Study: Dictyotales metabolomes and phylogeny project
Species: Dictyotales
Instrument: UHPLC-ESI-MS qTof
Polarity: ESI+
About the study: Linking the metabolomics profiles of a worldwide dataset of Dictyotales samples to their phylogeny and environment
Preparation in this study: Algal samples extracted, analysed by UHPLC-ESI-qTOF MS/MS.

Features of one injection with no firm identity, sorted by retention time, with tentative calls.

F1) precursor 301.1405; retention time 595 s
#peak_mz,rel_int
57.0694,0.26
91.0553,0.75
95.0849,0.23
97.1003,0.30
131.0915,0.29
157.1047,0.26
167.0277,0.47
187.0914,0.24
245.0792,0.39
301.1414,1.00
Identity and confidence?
Losses from the precursor: C4H8 to 245.0792. Ion formula probably C16H22NaO4+.

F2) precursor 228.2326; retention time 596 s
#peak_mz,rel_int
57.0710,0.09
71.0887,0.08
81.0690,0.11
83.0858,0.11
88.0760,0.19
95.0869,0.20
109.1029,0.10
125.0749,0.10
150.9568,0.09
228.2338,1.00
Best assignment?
The ion is C14H30NO+. A better scan would help confirm this.

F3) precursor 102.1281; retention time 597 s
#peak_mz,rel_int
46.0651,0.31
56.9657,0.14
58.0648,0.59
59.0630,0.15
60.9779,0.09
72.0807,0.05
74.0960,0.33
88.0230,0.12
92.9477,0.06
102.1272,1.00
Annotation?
Losses from the precursor: C2H4 to 74.0960, C4H8 to 46.0651. [M+H]+ of C6H15N; best candidate, uncertain: Triethylamine, CCN(CC)CC. Likely class: Organonitrogen compounds. A better scan would help confirm this. Confidence 0.63.
Ranked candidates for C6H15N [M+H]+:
Triethylamine, CCN(CC)CC: 63%
other: 37%

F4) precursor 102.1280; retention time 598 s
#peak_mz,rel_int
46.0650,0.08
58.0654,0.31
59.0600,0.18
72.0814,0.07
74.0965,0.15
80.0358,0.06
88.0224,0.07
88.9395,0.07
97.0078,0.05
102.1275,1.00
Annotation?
Losses from the precursor: C2H4 to 74.0965, C4H8 to 46.0650. [M+H]+ of C6H15N; best candidate, uncertain: Triethylamine, CCN(CC)CC. A better scan would help confirm this. Confidence 0.61.
Ranked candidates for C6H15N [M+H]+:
Triethylamine, CCN(CC)CC: 61%
other: 39%

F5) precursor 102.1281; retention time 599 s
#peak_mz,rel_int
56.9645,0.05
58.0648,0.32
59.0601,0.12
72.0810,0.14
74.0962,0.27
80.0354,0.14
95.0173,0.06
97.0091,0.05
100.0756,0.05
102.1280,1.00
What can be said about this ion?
Losses from the precursor: C2H4 to 74.0962. [M+H]+ of C6H15N; best candidate, uncertain: Triethylamine, CCN(CC)CC. Likely class: Organonitrogen compounds. Confidence 0.62.
Ranked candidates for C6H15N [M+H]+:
Triethylamine, CCN(CC)CC: 62%
other: 38%

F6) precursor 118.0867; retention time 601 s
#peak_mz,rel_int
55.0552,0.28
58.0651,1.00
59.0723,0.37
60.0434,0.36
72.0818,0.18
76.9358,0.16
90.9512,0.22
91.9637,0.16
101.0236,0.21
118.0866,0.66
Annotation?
Losses from the precursor: CH2O2 to 72.0818, C2H4O2 to 58.0651. Small ions: 58.0651 C3H8N+.

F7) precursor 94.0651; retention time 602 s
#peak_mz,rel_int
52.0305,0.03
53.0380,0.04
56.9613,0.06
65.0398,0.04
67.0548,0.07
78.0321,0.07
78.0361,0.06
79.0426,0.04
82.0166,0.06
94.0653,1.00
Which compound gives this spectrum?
Losses from the precursor: HCN to 67.0548. The ion is C6H8N+.

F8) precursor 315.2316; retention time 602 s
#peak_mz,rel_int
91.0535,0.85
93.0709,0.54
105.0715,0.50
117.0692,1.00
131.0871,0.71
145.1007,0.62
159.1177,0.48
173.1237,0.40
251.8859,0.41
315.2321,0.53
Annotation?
The ion is C21H31O2+.

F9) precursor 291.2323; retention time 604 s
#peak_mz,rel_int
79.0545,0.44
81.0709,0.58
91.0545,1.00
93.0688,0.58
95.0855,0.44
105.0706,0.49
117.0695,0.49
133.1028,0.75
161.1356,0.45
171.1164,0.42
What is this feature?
Ion formula probably C19H31O2+. Much of the strong signal is not assigned to this ion.

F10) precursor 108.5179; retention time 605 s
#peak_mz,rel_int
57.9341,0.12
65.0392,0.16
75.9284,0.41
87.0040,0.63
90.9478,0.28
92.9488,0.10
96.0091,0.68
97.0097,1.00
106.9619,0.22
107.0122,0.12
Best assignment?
Unknown.

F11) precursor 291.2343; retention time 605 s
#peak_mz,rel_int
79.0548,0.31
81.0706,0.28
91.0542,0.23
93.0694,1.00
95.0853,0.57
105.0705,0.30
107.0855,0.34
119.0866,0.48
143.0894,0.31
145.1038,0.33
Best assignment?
Small ions: 105.0705 C8H9+, 91.0542 C7H7+, 81.0706 C6H9+, 79.0548 C6H7+. Often a marker: 91.0542 (benzyl or tropylium); isomers are possible.

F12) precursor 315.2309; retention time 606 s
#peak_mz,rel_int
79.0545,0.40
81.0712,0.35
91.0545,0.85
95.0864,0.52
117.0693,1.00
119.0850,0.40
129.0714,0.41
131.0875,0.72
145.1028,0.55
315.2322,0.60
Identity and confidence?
The ion is C21H31O2+. A better scan would help confirm this.

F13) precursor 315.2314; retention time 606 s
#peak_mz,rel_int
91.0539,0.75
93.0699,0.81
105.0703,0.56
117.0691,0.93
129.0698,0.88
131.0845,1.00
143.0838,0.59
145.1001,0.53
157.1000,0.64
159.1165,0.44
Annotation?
Small ions: 159.1165 C12H15+, 129.0698 C10H9+, 105.0703 C8H9+, 93.0699 C7H9+, 91.0539 C7H7+. Often a marker: 91.0539 (benzyl or tropylium); isomers are possible.

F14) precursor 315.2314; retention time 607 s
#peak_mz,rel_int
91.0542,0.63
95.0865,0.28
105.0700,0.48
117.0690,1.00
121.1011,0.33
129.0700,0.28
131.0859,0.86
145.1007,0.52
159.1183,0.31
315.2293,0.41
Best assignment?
The ion is C21H31O2+. Confidence 1.00.

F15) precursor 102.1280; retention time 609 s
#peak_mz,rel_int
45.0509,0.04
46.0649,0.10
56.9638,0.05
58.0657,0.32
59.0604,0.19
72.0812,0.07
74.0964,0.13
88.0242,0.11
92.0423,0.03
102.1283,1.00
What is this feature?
Losses from the precursor: C2H4 to 74.0964, C4H8 to 46.0649. [M+H]+ of C6H15N; best candidate, uncertain: Triethylamine, CCN(CC)CC. Likely class: Organonitrogen compounds. Confidence 0.64.
Ranked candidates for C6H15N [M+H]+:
Triethylamine, CCN(CC)CC: 64%
other: 36%

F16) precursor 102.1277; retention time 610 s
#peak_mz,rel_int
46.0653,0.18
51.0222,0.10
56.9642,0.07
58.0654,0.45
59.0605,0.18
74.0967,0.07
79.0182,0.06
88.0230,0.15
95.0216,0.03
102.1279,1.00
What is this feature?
Losses from the precursor: C2H4 to 74.0967, C4H8 to 46.0653. [M+H]+ of C6H15N; best candidate, uncertain: Triethylamine, CCN(CC)CC. Confidence 0.64.
Ranked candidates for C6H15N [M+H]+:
Triethylamine, CCN(CC)CC: 64%
other: 36%

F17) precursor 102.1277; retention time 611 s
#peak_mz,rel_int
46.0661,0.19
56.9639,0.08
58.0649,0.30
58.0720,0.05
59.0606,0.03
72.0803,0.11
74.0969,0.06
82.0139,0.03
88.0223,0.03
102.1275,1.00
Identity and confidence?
Losses from the precursor: C2H4 to 74.0969, C4H8 to 46.0661. [M+H]+ of C6H15N; best candidate, uncertain: Triethylamine, CCN(CC)CC. Likely class: Organonitrogen compounds. Confidence 0.63.
Ranked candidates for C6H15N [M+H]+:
Triethylamine, CCN(CC)CC: 63%
other: 37%

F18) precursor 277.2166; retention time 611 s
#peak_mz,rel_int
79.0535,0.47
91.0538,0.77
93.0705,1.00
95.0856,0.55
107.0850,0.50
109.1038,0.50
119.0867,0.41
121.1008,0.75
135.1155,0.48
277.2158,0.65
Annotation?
The ion is C18H29O2+.

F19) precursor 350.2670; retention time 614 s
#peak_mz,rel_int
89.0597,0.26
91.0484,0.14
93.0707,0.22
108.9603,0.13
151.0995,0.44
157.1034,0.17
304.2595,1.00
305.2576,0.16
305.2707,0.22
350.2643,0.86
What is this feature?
Small ions: 93.0707 C7H9+, 89.0597 C4H9O2+. Often a marker: 89.0597 (polyethylene glycol unit); isomers are possible.

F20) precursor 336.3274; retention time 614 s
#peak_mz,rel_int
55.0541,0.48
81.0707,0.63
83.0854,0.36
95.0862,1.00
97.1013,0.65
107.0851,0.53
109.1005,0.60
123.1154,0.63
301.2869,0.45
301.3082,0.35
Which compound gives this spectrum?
Small ions: 107.0851 C8H11+, 97.1013 C7H13+, 95.0862 C7H11+, 83.0854 C6H11+, 55.0541 C4H7+.

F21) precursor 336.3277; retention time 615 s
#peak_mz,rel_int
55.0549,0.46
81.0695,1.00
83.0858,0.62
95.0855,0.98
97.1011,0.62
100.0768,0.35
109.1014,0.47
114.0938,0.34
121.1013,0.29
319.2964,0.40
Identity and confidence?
Small ions: 109.1014 C8H13+, 97.1011 C7H13+, 95.0855 C7H11+, 83.0858 C6H11+, 81.0695 C6H9+.

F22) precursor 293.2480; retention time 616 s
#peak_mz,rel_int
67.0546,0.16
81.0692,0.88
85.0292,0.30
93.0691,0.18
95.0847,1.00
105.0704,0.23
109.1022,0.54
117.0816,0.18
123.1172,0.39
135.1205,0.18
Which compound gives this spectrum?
C19H33O2+; most likely C19H32O2 as [M+H]+. No structure assigned. A better scan would help confirm this. Confidence 0.86.

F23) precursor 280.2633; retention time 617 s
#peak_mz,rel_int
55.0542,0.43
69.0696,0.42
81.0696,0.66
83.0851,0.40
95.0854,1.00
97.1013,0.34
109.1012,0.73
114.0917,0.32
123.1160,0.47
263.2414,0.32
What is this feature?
A weak lead: FA 18:2 amide, C18H33NO, [M+H]+. Confidence 0.66.

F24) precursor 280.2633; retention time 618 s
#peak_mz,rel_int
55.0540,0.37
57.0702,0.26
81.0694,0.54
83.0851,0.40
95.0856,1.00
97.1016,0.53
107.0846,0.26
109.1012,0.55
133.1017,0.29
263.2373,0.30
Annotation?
Losses from the precursor: NH3 to 263.2373. A weak lead: FA 18:2 amide, C18H33NO, [M+H]+. Confidence 0.65.

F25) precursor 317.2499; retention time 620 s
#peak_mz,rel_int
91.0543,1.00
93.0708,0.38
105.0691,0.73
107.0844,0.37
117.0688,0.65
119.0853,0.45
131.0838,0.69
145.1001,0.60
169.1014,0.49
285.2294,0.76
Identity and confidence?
Small ions: 91.0543 C7H7+. Often a marker: 91.0543 (benzyl or tropylium); isomers are possible.

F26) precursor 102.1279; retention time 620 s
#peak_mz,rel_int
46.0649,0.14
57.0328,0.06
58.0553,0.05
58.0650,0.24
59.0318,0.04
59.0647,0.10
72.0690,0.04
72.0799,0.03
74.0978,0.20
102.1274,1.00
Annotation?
Losses from the precursor: C2H4 to 74.0978, C4H8 to 46.0649. The ion is C6H16N+. A better scan would help confirm this.

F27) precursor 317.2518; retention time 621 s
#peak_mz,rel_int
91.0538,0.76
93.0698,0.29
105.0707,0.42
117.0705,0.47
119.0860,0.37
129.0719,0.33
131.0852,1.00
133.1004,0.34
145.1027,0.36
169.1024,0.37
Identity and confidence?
Small ions: 117.0705 C9H9+, 105.0707 C8H9+, 93.0698 C7H9+, 91.0538 C7H7+. Often a marker: 91.0538 (benzyl or tropylium); isomers are possible.

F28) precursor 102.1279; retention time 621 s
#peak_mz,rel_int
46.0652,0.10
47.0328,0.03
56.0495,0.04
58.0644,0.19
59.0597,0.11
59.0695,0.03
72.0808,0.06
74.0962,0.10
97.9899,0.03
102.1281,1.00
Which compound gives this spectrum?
Losses from the precursor: C2H4 to 74.0962, C4H8 to 46.0652. [M+H]+ of C6H15N; best candidate, uncertain: Triethylamine, CCN(CC)CC. Likely class: Organonitrogen compounds. A better scan would help confirm this. Confidence 0.63.
Ranked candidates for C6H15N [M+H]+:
Triethylamine, CCN(CC)CC: 63%
other: 37%

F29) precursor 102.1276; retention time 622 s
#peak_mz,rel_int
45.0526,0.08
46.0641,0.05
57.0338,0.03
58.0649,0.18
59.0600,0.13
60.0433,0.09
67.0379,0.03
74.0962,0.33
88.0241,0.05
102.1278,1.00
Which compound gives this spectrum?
Losses from the precursor: C2H4 to 74.0962, C4H8 to 46.0641. [M+H]+ of C6H15N, probably Triethylamine, CCN(CC)CC. A better scan would help confirm this. Confidence 0.75.
Ranked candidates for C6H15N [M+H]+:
Triethylamine, CCN(CC)CC: 75%
hexylamine, CCCCCCN: 3%
other: 22%

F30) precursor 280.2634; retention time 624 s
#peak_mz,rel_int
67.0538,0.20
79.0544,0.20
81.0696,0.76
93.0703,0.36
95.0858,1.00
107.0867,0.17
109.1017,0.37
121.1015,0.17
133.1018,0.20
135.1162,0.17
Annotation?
A weak lead: FA 18:2 amide, C18H33NO, [M+H]+. Confidence 0.69.

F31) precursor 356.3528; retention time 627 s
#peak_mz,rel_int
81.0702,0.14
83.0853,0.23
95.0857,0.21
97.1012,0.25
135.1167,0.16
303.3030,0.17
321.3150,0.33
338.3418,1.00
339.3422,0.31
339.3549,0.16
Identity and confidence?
C22H46NO2+; most likely C22H45NO2 as [M+H]+. No structure assigned. Likely class: Fatty Acyls. Confidence 0.87.

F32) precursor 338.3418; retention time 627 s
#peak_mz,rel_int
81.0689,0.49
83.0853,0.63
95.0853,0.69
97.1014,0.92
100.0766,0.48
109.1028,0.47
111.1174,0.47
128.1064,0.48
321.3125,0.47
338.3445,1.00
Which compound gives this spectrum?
Small ions: 111.1174 C8H15+, 97.1014 C7H13+, 95.0853 C7H11+, 83.0853 C6H11+. Formula candidates: C22H44NO+ 0.75. If right, neutral C22H43NO, [M+H]+.

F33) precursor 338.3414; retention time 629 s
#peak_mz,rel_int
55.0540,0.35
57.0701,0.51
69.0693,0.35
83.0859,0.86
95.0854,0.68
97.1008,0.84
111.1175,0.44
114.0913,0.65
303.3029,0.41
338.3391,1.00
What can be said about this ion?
Small ions: 114.0913 C6H12NO+, 97.1008 C7H13+, 95.0854 C7H11+, 83.0859 C6H11+, 57.0701 C4H9+. Formula candidates: C22H44NO+ 0.87. If right, neutral C22H43NO, [M+H]+.

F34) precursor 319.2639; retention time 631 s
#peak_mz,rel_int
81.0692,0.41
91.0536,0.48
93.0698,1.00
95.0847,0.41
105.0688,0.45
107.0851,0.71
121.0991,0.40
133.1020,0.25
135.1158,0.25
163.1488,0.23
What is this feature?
The ion is C21H35O2+. A better scan would help confirm this. Confidence 0.96.
Ranked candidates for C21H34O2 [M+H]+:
5alpha-pregnan-20beta-ol-3-one, CC(O)C1CCC2C3CCC4CC(=O)CCC4(C)C3CCC12C: 19%
Methasterone, CC1CC2(C)C(CCC3C2CCC2(C)C3CCC2(C)O)CC1=O: 9%
CC1CC(=O)CC2CCC3C(CCC4(C)C3CCC4(C)O)C12C: 6%
other: 66%
